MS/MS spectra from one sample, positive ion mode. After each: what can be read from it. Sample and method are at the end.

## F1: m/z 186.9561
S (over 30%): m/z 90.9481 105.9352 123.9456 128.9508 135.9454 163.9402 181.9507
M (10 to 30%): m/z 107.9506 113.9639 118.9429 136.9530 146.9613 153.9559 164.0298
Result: Likely inorganic or metal-containing ion. Estimated probability 0.80. Eluted at 49 s.

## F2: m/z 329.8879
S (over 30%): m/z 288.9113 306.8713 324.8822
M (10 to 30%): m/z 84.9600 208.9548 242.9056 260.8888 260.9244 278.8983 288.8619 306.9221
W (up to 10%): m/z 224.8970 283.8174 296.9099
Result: Likely inorganic or metal-containing ion. Estimated probability 0.65. Eluted at 40 s.

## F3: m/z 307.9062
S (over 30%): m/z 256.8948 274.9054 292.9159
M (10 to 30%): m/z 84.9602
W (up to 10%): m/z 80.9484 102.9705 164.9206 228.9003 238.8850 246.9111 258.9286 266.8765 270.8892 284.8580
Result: Likely inorganic or metal-containing ion. Estimated probability 0.80. Eluted at 34 s.

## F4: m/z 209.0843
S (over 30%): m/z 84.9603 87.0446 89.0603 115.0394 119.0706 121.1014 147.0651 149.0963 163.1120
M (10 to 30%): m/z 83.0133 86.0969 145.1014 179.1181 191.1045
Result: By mass alone: 145.1014 C11H13+, 121.1014 C9H13+, 119.0706 C5H11O3+, 89.0603 C4H9O2+, 87.0446 C4H7O2+. Commonly read as 89.0603 (polyethylene glycol unit), though other structures fit. Eluted at 46 s.

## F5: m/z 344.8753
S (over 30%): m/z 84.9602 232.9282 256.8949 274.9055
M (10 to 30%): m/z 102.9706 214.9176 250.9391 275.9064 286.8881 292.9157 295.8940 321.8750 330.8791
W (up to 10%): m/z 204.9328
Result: Likely inorganic or metal-containing ion. Estimated probability 0.65. Eluted at 33 s.

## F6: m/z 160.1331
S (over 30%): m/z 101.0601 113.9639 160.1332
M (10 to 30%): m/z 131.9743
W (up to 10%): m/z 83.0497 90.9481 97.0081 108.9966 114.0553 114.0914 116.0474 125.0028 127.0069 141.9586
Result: Best ion formula, uncertain: C8H18NO2+. Eluted at 45 s.

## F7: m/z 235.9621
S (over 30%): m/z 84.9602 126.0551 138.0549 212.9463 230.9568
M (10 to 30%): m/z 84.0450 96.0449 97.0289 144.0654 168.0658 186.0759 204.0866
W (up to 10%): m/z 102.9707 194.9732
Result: Unassigned. Eluted at 45 s.

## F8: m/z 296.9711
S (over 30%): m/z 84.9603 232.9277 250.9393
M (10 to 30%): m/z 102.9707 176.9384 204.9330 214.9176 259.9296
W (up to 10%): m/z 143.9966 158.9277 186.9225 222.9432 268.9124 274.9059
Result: Likely inorganic or metal-containing ion. Estimated probability 0.80. Eluted at 33 s.

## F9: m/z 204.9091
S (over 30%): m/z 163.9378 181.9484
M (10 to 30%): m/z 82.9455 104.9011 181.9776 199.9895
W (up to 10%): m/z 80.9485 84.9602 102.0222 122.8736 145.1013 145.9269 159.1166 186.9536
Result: Likely inorganic or metal-containing ion. Estimated probability 0.80. Eluted at 36 s.

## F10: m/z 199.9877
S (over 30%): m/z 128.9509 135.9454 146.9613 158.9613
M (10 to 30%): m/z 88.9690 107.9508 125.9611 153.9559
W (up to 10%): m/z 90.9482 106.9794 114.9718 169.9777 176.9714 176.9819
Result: Likely inorganic or metal-containing ion. Estimated probability 0.80. Eluted at 85 s.

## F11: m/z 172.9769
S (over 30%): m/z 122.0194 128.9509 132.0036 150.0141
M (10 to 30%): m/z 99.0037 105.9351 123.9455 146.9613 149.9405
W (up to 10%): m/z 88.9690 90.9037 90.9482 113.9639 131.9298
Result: Likely inorganic or metal-containing ion. Estimated probability 0.80. Eluted at 45 s.

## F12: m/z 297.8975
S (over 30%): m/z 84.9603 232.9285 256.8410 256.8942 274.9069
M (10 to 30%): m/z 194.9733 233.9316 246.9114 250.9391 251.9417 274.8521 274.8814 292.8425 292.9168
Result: Likely inorganic or metal-containing ion. Estimated probability 0.65. Eluted at 39 s.

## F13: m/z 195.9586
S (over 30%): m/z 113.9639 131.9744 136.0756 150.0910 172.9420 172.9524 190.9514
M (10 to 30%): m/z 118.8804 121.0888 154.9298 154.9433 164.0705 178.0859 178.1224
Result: Likely inorganic or metal-containing ion. This scan alone may not settle the call. Estimated probability 0.78. Eluted at 44 s.

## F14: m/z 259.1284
S (over 30%): m/z 259.1289 [precursor]
M (10 to 30%): m/z 184.0843 [C8H12N2O3+•] 244.1053 [C10H16N2O5+•]
W (up to 10%): m/z 171.1165 185.0933 [C8H13N2O3+ loss of C3H6O2] 194.8495 194.9249 194.9728 199.1106 212.0784 213.0867 [C9H13N2O4+ loss of C2H6O] 213.1272 223.1082 [C11H15N2O3+ loss of 2 H2O] 241.1213
Result: Ion C11H19N2O5+, likely [M+H]+ of C11H18N2O5; structure open. This scan alone may not settle the call. Estimated probability 0.77. Eluted at 43 s.

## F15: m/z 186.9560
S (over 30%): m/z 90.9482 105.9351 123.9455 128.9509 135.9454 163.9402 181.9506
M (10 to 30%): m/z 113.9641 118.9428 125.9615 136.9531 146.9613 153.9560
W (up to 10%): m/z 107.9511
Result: Likely inorganic or metal-containing ion. Estimated probability 0.80. Eluted at 97 s.

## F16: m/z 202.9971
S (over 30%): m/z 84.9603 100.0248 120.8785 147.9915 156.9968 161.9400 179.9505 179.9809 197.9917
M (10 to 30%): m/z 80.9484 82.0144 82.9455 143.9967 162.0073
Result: Likely inorganic or metal-containing ion. This scan alone may not settle the call. Estimated probability 0.78. Eluted at 39 s.

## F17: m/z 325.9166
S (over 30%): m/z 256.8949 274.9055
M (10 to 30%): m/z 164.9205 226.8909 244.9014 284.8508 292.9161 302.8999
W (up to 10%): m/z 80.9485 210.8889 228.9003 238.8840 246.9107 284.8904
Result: Likely inorganic or metal-containing ion. Estimated probability 0.80. Eluted at 35 s.

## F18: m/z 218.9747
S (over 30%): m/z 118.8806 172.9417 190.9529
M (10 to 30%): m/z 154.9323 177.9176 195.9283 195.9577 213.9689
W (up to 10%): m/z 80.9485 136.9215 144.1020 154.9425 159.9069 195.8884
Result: Likely inorganic or metal-containing ion. Estimated probability 0.80. Eluted at 42 s.

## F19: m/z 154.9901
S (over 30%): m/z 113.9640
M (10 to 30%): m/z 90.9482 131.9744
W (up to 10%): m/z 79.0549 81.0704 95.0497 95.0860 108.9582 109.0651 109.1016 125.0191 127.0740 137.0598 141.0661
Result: Probably not a sample metabolite as such: iron adduct ion, FeC4H7N2O+. Estimated probability 0.92. Eluted at 64 s.

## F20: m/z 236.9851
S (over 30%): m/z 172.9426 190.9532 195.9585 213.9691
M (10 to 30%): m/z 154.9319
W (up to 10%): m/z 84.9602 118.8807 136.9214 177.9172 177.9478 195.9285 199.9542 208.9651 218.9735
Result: Likely inorganic or metal-containing ion. Estimated probability 0.80. Eluted at 38 s.

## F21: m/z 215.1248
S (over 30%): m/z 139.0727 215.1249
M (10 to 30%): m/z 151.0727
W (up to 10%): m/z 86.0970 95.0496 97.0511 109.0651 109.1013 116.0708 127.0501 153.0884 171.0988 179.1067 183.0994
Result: Tentatively 2-N,4-N-bis(methoxymethyl)-1,3,5-triazine-2,4,6-triamine, COCNc1nc(N)nc(NCOC)n1 or a related isomer (C7H14N6O2, [M+H]+). Estimated probability 0.51. Eluted at 83 s.
Possible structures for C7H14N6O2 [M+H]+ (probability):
2-N,2-N-bis(methoxymethyl)-1,3,5-triazine-2,4,6-triamine, COCN(COC)c1nc(N)nc(N)n1: 0.30
2-N,4-N-bis(methoxymethyl)-1,3,5-triazine-2,4,6-triamine, COCNc1nc(N)nc(NCOC)n1: 0.30
not listed: 0.40

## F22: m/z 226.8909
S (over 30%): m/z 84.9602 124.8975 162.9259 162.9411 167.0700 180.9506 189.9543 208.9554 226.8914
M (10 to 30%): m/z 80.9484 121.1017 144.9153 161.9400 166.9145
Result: Likely inorganic or metal-containing ion. This scan alone may not settle the call. Estimated probability 0.78. Eluted at 36 s.

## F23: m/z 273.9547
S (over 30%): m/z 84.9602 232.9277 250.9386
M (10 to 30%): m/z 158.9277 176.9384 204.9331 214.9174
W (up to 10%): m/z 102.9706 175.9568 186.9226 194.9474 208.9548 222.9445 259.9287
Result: Likely inorganic or metal-containing ion. Estimated probability 0.80. Eluted at 32 s.

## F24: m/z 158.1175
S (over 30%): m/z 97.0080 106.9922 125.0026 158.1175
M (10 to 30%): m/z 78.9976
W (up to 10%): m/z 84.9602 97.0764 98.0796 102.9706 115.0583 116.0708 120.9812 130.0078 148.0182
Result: Best ion formula, uncertain: C8H16NO2+. Some main peaks are unassigned, so the spectrum may be mixed. Eluted at 42 s.

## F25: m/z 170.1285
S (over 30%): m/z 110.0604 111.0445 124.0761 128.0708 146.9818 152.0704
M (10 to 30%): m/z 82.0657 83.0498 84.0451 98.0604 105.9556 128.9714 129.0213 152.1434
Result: By mass alone: 124.0761 C7H10NO+, 110.0604 C6H8NO+, 98.0604 C5H8NO+, 84.0451 C4H6NO+, 83.0498 C5H7O+, 82.0657 C5H8N+. Eluted at 97 s.

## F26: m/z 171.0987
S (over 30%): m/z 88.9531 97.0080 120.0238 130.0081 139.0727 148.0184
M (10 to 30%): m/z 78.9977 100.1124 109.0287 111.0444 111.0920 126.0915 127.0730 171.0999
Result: Ion C5H11N6O+, likely [M+H]+ of C5H10N6O; structure open. Some main peaks are unassigned, so the spectrum may be mixed. Eluted at 48 s.

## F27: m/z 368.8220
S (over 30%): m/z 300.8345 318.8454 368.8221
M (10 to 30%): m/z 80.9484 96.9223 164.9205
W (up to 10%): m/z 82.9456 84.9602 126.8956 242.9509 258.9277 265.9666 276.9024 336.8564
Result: Likely inorganic or metal-containing ion. Estimated probability 0.80. Eluted at 37 s.

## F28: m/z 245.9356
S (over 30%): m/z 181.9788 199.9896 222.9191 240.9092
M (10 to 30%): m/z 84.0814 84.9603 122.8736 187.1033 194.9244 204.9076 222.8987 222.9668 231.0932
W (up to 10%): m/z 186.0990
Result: Likely inorganic or metal-containing ion. Estimated probability 0.80. Eluted at 40 s.

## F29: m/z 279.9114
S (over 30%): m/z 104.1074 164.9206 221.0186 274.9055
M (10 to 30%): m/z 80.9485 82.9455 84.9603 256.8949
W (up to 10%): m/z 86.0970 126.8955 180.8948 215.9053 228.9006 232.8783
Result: Likely inorganic or metal-containing ion. Estimated probability 0.65. Eluted at 34 s.

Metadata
Source given for the study: environmental samples
Instrument: Q Exactive
Preparation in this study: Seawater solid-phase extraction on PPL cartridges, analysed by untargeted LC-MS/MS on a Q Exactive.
Material: coastal sea water DOM
Extract: PPL solid-phase extraction
Title: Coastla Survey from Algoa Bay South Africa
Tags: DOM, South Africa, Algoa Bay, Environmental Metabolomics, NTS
